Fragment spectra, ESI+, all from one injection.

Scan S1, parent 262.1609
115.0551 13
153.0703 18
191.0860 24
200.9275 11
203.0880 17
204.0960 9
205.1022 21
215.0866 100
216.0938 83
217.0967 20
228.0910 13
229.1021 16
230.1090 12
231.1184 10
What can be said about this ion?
The ion is C19H20N+. Much of the strong signal is not assigned to this ion. RT 4.4 min.

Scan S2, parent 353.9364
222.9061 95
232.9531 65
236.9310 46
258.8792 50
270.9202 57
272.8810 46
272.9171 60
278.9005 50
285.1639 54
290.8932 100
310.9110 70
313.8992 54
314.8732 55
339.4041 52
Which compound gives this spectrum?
Reads as inorganic or metal-containing ion. RT 4.6 min.

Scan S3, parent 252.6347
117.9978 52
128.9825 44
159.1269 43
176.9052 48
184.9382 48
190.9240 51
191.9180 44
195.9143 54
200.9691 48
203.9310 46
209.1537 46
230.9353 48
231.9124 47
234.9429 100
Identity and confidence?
Reads as inorganic or metal-containing ion. RT 4.7 min.

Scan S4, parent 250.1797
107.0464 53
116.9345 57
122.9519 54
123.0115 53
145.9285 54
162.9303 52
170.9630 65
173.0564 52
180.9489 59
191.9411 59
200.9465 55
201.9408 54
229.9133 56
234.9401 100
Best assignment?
No confident formula. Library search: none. RT 4.9 min.

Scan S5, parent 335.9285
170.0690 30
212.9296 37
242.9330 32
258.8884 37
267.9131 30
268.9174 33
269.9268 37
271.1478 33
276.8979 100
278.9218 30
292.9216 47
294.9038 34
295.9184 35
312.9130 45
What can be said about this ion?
Reads as inorganic or metal-containing ion. RT 5.1 min.

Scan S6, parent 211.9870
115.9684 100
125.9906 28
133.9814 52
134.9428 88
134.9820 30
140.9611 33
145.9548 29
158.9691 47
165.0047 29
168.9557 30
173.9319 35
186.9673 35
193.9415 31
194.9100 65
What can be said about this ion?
Reads as inorganic or metal-containing ion. RT 5.4 min.

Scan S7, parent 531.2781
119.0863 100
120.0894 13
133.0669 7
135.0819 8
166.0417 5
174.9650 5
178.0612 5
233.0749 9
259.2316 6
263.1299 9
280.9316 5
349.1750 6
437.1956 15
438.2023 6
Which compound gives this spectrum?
No confident formula. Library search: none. RT 5.6 min.

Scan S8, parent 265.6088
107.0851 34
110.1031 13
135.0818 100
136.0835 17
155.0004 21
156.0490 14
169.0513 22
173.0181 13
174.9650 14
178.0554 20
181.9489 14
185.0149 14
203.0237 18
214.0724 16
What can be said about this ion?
No confident formula. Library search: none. RT 5.7 min.

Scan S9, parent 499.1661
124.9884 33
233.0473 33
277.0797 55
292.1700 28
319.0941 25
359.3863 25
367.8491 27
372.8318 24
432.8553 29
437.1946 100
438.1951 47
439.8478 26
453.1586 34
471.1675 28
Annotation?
Mass differences fit CH2O2 to 453.1586. No confident formula. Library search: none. RT 5.7 min.

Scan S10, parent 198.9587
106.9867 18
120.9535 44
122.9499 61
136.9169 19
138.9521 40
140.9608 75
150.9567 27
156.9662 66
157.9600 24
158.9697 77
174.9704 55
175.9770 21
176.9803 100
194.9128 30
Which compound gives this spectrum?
Reads as inorganic or metal-containing ion. RT 5.7 min.

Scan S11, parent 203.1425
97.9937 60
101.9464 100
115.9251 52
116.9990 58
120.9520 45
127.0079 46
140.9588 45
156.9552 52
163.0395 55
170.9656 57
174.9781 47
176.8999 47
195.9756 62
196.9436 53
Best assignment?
No confident formula. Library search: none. RT 5.8 min.

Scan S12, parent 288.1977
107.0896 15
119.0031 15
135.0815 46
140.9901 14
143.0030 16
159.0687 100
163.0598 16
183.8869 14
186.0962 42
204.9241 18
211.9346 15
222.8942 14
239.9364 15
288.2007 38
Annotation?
Ion formula probably C18H26NO2+. Much of the strong signal is not assigned to this ion. RT 5.9 min.

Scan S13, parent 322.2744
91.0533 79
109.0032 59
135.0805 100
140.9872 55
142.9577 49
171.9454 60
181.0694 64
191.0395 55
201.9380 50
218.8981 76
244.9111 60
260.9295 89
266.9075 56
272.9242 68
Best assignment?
The ion is C18H37NNaO2+. This ion alone may not settle the call. Much of the strong signal is not assigned to this ion. RT 5.9 min.

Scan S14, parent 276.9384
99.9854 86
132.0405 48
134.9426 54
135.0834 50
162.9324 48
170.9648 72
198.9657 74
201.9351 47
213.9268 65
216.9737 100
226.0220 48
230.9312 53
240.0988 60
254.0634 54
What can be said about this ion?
Reads as inorganic or metal-containing ion. RT 6.1 min.

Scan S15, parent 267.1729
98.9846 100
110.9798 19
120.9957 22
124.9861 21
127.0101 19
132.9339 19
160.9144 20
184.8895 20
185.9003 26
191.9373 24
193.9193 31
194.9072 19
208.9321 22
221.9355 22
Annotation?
The ion is C12H28O4P+. This scan alone may not settle the call. Much of the strong signal is not assigned to this ion. RT 6.1 min.

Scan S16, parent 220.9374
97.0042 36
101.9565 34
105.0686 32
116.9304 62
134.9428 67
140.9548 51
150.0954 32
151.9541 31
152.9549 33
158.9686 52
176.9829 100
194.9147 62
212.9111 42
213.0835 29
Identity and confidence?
Reads as inorganic or metal-containing ion. RT 6.2 min.

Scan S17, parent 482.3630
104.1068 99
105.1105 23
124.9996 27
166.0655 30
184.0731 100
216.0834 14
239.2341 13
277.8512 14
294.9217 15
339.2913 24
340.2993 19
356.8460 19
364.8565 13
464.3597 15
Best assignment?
Ion formula probably C24H53NO6P+. This ion alone may not settle the call. RT 6.4 min.

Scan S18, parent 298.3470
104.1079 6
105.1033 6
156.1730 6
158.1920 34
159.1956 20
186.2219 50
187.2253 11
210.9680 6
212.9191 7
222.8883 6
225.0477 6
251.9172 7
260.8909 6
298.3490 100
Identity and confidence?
No confident formula. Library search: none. RT 6.4 min.

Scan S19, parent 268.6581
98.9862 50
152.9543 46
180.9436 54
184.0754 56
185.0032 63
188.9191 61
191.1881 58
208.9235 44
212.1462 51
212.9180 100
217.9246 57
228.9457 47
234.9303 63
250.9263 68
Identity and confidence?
Reads as inorganic or metal-containing ion. RT 6.5 min.

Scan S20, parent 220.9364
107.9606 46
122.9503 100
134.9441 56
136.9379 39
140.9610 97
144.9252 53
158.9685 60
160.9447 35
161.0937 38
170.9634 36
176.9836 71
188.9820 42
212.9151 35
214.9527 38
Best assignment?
Reads as inorganic or metal-containing ion. RT 6.6 min.

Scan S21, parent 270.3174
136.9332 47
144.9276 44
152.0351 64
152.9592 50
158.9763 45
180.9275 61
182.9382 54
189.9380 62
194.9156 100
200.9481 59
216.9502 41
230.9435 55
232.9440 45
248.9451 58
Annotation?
Ion formula probably C18H40N+. Much of the strong signal is not assigned to this ion. RT 6.8 min.

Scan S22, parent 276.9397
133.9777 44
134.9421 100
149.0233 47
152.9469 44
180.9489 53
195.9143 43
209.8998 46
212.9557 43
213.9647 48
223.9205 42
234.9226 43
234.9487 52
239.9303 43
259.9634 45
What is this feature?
Reads as inorganic or metal-containing ion. RT 6.9 min.

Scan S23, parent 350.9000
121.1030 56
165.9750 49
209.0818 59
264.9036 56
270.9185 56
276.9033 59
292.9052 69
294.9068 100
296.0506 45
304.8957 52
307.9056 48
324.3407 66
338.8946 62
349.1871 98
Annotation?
Reads as inorganic or metal-containing ion. RT 7.2 min.

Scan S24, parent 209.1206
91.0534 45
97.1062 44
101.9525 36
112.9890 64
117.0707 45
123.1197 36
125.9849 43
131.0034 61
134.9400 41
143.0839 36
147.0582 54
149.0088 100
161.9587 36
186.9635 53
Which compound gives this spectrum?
Mass differences fit C3H2O3 to 123.1197. No confident formula. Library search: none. RT 7.3 min.

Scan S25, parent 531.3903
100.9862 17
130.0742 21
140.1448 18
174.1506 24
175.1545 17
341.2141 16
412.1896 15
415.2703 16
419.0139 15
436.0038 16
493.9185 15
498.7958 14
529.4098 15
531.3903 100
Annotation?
No confident formula. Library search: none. RT 7.3 min.

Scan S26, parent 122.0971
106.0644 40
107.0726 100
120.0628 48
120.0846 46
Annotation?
Ion C8H12N+, likely [M+H]+ of C8H11N; structure open. RT 7.4 min.

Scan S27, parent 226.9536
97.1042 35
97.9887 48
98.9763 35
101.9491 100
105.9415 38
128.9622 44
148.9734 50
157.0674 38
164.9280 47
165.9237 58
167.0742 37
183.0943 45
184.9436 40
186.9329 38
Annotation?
Reads as inorganic or metal-containing ion. RT 7.4 min.

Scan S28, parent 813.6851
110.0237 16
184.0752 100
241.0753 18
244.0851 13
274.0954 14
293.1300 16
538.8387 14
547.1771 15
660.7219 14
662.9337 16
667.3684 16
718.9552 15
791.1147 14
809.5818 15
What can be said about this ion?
No confident formula. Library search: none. RT 7.5 min.

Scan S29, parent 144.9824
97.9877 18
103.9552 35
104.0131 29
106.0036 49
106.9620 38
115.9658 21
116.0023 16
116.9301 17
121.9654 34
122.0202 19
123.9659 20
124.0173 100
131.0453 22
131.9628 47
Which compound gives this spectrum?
Ion formula probably C2H7ClO3P+. This scan alone may not settle the call. Much of the strong signal is not assigned to this ion. RT 7.5 min.

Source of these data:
Species: Homo sapiens
MS platform: maXis
Preparation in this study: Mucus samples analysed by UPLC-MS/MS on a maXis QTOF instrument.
Material: lung mucus (sputum)
Data set: CF sinusitis samples
